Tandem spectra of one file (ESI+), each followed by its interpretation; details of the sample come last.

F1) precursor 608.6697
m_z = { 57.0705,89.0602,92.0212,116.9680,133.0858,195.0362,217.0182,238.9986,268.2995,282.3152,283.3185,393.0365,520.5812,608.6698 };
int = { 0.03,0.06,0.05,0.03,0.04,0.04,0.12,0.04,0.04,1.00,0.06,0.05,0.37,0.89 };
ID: Best ion formula, uncertain: C41H86NO+. RT = 20.4 min

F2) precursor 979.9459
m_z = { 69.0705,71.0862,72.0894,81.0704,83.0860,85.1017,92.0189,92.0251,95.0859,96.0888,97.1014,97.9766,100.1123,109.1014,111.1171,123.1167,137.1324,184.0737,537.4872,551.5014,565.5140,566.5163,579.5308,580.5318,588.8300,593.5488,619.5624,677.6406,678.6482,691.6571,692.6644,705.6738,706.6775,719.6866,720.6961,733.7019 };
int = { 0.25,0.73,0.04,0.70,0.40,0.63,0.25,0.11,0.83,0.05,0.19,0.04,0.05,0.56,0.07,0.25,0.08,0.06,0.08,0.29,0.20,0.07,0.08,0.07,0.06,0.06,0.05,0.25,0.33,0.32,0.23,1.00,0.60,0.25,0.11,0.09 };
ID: The ion is C62H124NO6+. Class: Glycerolipids. What was isolated is the M+1 isotope of that ion. (p = 0.93). RT = 20.4 min

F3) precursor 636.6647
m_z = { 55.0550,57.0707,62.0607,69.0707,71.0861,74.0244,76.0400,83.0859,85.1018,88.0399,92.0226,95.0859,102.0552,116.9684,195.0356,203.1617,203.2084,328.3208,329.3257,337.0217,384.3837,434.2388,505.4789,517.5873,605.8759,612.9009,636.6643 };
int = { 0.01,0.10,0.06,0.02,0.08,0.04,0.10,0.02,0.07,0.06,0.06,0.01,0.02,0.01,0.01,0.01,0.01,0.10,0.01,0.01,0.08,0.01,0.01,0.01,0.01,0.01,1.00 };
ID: Low-mass fragments fit 102.0552 C4H8NO2+, 95.0859 C7H11+, 88.0399 C3H6NO2+, 85.1018 C6H13+, 83.0859 C6H11+, 76.0400 C2H6NO2+, 74.0244 C2H4NO2+, 71.0861 C5H11+, 62.0607 C2H8NO+. No formula scored well. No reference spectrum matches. RT = 19.4 min

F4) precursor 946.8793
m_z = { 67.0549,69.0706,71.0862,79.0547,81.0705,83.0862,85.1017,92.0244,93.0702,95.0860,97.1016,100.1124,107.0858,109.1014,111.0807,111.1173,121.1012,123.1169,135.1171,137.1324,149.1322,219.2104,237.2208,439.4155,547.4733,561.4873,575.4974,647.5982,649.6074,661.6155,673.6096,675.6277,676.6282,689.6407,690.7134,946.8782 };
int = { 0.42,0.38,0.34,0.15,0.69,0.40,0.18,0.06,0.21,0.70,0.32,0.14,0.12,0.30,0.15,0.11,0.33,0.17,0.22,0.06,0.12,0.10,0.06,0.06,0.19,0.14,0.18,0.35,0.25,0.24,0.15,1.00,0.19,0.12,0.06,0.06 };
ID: The ion is C60H116NO6+. Class: Glycerolipids. (p = 0.98). RT = 19.6 min.
Assigned peaks: m/z 946.8782 C60H116NO6+ precursor; m/z 690.7134 C46H92NO2+; m/z 661.6155 C43H81O4+; m/z 647.5982 C42H79O4+; m/z 561.4873 C36H65O4+; m/z 547.4733 C35H63O4+; m/z 439.4155 C28H55O3+; m/z 219.2104 C16H27+; m/z 149.1322 C11H17+; m/z 137.1324 C10H17+; m/z 135.1171 C10H15+; m/z 123.1169 C9H15+; m/z 121.1012 C9H13+; m/z 111.1173 C8H15+; m/z 111.0807 C7H11O+; m/z 109.1014 C8H13+; m/z 107.0858 C8H11+; m/z 97.1016 C7H13+; m/z 95.0860 C7H11+; m/z 93.0702 C7H9+; m/z 85.1017 C6H13+; m/z 83.0862 C6H11+; m/z 81.0705 C6H9+; m/z 79.0547 C6H7+; m/z 71.0862 C5H11+; m/z 69.0706 C5H9+; m/z 67.0549 C5H7+

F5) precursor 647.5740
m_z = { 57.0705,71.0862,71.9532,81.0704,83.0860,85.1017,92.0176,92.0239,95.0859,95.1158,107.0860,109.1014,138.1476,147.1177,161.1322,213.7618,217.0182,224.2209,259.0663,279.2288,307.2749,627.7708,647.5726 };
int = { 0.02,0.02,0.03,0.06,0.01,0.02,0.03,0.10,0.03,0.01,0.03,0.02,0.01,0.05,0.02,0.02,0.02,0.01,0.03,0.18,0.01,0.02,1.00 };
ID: Best ion formula, uncertain: C43H76NaO2+. A better scan would help confirm this. (p = 0.81). RT = 19.5 min.
Assigned peaks: m/z 647.5726 C43H76NaO2+ precursor; m/z 161.1322 C12H17+; m/z 147.1177 C11H15+; m/z 109.1014 C8H13+; m/z 107.0860 C8H11+; m/z 95.0859 C7H11+; m/z 85.1017 C6H13+; m/z 83.0860 C6H11+; m/z 81.0704 C6H9+; m/z 71.0862 C5H11+; m/z 57.0705 C4H9+

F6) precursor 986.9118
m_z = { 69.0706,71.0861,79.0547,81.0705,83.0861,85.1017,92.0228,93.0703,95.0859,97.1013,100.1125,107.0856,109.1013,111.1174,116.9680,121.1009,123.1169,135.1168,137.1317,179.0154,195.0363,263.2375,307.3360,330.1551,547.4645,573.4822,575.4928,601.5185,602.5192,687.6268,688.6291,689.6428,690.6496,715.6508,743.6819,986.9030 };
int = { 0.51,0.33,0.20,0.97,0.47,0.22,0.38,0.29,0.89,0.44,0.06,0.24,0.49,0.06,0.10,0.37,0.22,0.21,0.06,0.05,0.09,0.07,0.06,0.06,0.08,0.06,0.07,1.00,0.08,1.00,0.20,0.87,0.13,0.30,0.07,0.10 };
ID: The ion is C63H120NO6+. Class: Glycerolipids. (p = 1.00). RT = 19.8 min.
Assigned peaks: m/z 986.9030 C63H120NO6+ precursor; m/z 715.6508 C46H85NO4+•; m/z 601.5185 C39H69O4+; m/z 307.3360 C22H43+; m/z 263.2375 C18H31O+; m/z 135.1168 C10H15+; m/z 123.1169 C9H15+; m/z 121.1009 C9H13+; m/z 111.1174 C8H15+; m/z 109.1013 C8H13+; m/z 107.0856 C8H11+; m/z 97.1013 C7H13+; m/z 95.0859 C7H11+; m/z 93.0703 C7H9+; m/z 85.1017 C6H13+; m/z 83.0861 C6H11+; m/z 81.0705 C6H9+; m/z 79.0547 C6H7+; m/z 71.0861 C5H11+; m/z 69.0706 C5H9+

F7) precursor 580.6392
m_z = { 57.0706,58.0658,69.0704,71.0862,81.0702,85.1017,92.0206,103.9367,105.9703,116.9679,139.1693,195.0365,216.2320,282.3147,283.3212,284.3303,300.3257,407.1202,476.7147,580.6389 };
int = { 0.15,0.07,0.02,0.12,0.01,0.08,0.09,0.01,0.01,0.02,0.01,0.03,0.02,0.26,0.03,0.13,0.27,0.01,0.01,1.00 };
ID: Low-mass fragments fit 85.1017 C6H13+, 71.0862 C5H11+, 69.0704 C5H9+. No formula scored well. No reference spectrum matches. RT = 19.4 min

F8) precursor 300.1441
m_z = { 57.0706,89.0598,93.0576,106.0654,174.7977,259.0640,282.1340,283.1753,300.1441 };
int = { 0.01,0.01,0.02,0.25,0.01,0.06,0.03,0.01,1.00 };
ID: Precursor loses H2O to 282.1340. Formula candidates: C14H22NO6+ (59% of fragment height). Top candidate: [M+H]+ of C14H21NO6. Assuming C14H22NO6+: fragment formulas: 282.1340 C14H20NO5+, 106.0654 C7H8N+. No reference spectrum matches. RT = 20.5 min

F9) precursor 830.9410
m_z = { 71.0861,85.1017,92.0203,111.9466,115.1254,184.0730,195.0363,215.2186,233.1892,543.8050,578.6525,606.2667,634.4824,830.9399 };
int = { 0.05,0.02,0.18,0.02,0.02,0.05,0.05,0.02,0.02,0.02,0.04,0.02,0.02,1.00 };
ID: Low-mass fragments fit 85.1017 C6H13+, 71.0861 C5H11+. No formula scored well. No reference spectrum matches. RT = 19.9 min

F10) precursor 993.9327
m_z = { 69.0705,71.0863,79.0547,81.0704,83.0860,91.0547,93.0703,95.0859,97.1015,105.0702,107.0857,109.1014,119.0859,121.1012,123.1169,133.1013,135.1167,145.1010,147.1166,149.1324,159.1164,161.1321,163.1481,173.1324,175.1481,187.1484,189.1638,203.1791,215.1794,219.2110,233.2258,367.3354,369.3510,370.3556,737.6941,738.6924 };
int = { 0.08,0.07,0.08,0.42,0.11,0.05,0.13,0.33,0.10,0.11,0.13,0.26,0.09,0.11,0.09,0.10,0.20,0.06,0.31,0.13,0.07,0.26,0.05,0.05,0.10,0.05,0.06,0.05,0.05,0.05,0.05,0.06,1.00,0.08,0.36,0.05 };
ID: Low-mass fragments fit 173.1324 C13H17+, 163.1481 C12H19+, 149.1324 C11H17+, 135.1167 C10H15+, 133.1013 C10H13+, 123.1169 C9H15+, 121.1012 C9H13+, 119.0859 C9H11+, 109.1014 C8H13+, 107.0857 C8H11+, 105.0702 C8H9+, 97.1015 C7H13+, 95.0859 C7H11+, 93.0703 C7H9+, 91.0547 C7H7+, 83.0860 C6H11+, 81.0704 C6H9+, 79.0547 C6H7+, 69.0705 C5H9+. No formula scored well. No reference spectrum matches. RT = 19.5 min

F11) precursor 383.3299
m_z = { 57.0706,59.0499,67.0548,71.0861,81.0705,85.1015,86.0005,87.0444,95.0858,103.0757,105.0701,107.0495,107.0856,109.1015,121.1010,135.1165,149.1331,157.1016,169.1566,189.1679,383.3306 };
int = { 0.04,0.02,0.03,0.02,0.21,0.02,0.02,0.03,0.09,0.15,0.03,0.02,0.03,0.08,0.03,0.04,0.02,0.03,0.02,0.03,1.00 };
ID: C27H43O+; most likely C27H42O as [M+H]+. No structure assigned. Class: Steroids and steroid derivatives. (p = 0.71). RT = 19.9 min.
Candidates for C27H42O [M+H]+, with the chance of each: 3,5-cholestadien-7-one, CC(C)CCCC(C)C1CCC2C3C(=O)C=C4C=CCCC4(C)C3CCC12C 0.38; CC(C)CCCC(C)C1CCC2C3=CC=C4CC(=O)CCC4(C)C3CCC21C 0.13; CC(C)CCCC(C)C1CCC2C3C(C=O)=C4C=CCCC4(C)C3CCC12C 0.06; CC(C)CCCC(C)C1CCC2C3CC(=O)C4=CC=CCC4(C)C3CCC12C 0.03; something else 0.40
Assigned peaks: m/z 383.3306 C27H43O+ precursor; m/z 157.1016 C12H13+; m/z 149.1331 C11H17+; m/z 135.1165 C10H15+; m/z 121.1010 C9H13+; m/z 109.1015 C8H13+; m/z 107.0856 C8H11+; m/z 107.0495 C7H7O+; m/z 105.0701 C8H9+; m/z 95.0858 C7H11+; m/z 85.1015 C6H13+; m/z 81.0705 C6H9+; m/z 71.0861 C5H11+; m/z 67.0548 C5H7+; m/z 59.0499 C3H7O+; m/z 57.0706 C4H9+

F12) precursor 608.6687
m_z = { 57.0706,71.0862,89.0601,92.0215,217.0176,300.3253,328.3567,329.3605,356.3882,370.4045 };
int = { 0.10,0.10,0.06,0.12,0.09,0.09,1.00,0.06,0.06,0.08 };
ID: The ion is C41H86NO+. RT = 20.1 min

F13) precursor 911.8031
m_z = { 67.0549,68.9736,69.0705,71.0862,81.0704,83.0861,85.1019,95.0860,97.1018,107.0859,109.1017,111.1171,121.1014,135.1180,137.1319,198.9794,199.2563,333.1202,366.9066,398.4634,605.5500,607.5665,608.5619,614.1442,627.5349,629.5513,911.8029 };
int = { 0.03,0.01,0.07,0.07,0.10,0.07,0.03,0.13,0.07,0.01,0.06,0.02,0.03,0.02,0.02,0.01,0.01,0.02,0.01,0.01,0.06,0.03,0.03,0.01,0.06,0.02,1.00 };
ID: C57H108NaO6+; most likely C57H108O6 as [M+Na]+. No structure assigned. Class: Glycerolipids. (p = 0.76). RT = 19.5 min.
Assigned peaks: m/z 911.8029 C57H108NaO6+ precursor; m/z 627.5349 C39H72NaO4+; m/z 137.1319 C10H17+; m/z 135.1180 C10H15+; m/z 121.1014 C9H13+; m/z 111.1171 C8H15+; m/z 109.1017 C8H13+; m/z 107.0859 C8H11+; m/z 97.1018 C7H13+; m/z 95.0860 C7H11+; m/z 85.1019 C6H13+; m/z 83.0861 C6H11+; m/z 81.0704 C6H9+; m/z 71.0862 C5H11+; m/z 69.0705 C5H9+; m/z 67.0549 C5H7+

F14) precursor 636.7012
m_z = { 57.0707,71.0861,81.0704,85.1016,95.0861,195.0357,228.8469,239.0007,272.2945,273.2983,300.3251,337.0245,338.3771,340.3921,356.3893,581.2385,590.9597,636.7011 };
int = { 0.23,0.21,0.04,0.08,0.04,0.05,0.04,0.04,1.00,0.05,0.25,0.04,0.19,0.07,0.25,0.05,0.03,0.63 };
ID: Best ion formula, uncertain: C43H90NO+. RT = 20.1 min

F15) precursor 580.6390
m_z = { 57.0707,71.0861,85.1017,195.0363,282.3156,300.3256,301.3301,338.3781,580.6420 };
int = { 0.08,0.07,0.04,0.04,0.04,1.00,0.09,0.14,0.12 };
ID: Best ion formula, uncertain: C39H82NO+. RT = 19.9 min

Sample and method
Sample origin: Homo sapiens
Acquired on: Q-Exactive MS
Study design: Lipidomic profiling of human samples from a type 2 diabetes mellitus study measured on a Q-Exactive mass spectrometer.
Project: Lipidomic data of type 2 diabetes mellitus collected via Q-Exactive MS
